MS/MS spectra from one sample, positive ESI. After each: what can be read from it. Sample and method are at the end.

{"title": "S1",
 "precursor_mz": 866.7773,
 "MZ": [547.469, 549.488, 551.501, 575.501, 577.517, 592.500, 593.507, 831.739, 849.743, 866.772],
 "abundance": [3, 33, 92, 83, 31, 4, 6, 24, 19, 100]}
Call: Precursor loses H2O + NH3 to 831.739. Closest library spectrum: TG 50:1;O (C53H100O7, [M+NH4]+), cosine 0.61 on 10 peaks; too weak to name it. RT 564 s.

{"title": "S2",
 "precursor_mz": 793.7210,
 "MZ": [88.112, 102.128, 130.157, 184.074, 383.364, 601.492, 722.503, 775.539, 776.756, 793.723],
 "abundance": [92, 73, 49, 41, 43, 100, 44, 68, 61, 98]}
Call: Small ions: 102.128 C6H16N+, 88.112 C5H14N+. RT 569 s.

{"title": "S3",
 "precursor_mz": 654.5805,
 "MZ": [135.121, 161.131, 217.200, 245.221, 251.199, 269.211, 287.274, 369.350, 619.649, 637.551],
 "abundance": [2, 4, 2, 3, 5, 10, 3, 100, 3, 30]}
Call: Formula candidates: C38H76N3O5+ 0.27. RT 574 s.

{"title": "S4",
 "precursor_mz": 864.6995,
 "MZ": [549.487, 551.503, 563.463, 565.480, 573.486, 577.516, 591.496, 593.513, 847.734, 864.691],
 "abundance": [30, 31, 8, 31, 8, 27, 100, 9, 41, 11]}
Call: Best ion formula, uncertain: C55H94NO6+. RT 577 s.
Annotated peaks: 593.513 = C37H69O5+; 591.496 = C37H67O5+; 577.516 = C37H69O4+; 573.486 = C37H65O4+; 565.480 = C35H65O5+; 551.503 = C35H67O4+; 549.487 = C35H65O4+

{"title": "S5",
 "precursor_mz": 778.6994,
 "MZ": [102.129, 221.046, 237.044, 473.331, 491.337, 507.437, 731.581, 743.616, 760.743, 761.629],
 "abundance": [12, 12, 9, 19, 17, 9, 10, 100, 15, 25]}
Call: Small ions: 102.129 C6H16N+. RT 579 s.

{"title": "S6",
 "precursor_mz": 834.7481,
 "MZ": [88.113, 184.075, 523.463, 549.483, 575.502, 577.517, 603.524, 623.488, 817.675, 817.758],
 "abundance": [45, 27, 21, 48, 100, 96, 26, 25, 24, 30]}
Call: Best ion formula, uncertain: C52H100NO6+. Likely class: Glycerolipids. Confidence 0.87. RT 580 s.
Annotated peaks: 817.758 = C52H99NO5+•; 603.524 = C38H69NO4+•; 577.517 = C37H69O4+; 575.502 = C37H67O4+; 184.075 = C12H10NO+

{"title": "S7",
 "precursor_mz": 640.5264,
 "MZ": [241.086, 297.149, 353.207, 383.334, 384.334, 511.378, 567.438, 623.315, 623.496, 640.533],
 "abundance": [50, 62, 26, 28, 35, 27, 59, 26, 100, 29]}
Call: Ion C41H70NO4+, likely [M+NH4]+ of C41H66O4; structure open. Confidence 0.93. RT 581 s.
Annotated peaks: 640.533 = precursor; 567.438 = C37H59O4+ (loss of C4H11N); 511.378 = C33H51O4+ (loss of C8H19N); 383.334 = C27H43O+; 297.149 = C19H21O3+; 241.086 = C15H13O3+

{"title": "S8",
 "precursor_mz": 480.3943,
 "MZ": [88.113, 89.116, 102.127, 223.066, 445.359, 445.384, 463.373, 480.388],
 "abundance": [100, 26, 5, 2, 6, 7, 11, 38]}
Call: Small ions: 102.127 C6H16N+, 88.113 C5H14N+. RT 584 s.

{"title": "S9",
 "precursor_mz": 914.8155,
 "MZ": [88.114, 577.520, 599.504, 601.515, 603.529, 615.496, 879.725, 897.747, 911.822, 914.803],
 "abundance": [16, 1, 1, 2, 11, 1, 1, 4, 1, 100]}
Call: Best ion formula, uncertain: C58H108NO6+. This spectrum alone may not be enough to confirm it. RT 602 s.

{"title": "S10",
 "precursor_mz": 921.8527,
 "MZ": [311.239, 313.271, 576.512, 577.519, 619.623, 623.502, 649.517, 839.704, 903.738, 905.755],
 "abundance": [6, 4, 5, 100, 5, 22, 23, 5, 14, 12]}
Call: Best ion formula, uncertain: C57H113N2O6+. Another ion of the same compound would help confirm this. Confidence 0.55. RT 620 s.
Annotated peaks: 311.239 = C22H31O+

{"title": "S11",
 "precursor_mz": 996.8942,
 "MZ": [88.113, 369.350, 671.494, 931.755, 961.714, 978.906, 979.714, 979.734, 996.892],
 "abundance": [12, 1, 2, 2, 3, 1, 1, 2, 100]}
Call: Best ion formula, uncertain: C64H118NO6+. Confidence 0.72. RT 636 s.
Annotated peaks: 996.892 = precursor; 369.350 = C27H45+

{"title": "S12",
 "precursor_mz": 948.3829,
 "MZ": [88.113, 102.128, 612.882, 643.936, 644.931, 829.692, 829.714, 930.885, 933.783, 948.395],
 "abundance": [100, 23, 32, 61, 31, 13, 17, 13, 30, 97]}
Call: Small ions: 102.128 C6H16N+, 88.113 C5H14N+. RT 646 s.

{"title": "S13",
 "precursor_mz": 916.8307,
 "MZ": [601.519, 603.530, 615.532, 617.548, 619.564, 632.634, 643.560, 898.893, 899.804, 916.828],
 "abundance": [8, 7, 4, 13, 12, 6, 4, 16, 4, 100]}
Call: Composition C58H110NO6+; not identified further. Likely class: Glycerolipids. Confidence 1.00. RT 651 s.
Annotated peaks: 916.828 = precursor; 899.804 = C58H107O6+ (loss of NH3); 632.634 = C42H82NO2+; 619.564 = C40H75O4+; 617.548 = C40H73O4+; 615.532 = C40H71O4+; 601.519 = C39H69O4+

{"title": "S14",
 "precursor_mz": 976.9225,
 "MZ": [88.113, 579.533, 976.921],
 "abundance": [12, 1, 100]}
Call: Best ion formula, uncertain: C62H122NO6+. This scan alone may not settle the call. RT 666 s.

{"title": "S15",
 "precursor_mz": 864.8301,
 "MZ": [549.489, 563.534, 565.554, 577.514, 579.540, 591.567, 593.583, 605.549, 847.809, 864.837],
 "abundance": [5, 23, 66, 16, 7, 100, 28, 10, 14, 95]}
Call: Best ion formula, uncertain: C55H108NO5+. The selected precursor is its M+2 isotope peak. RT 676 s.

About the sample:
Organism or sample type: Rattus norvegicus
Time: 52 weeks of diet
Genotype: low capacity runner
Feeding state: Fed
Material: plasma
Method: reversed phase LC-QTOF
Treatment: caloric restriction 40%
Title: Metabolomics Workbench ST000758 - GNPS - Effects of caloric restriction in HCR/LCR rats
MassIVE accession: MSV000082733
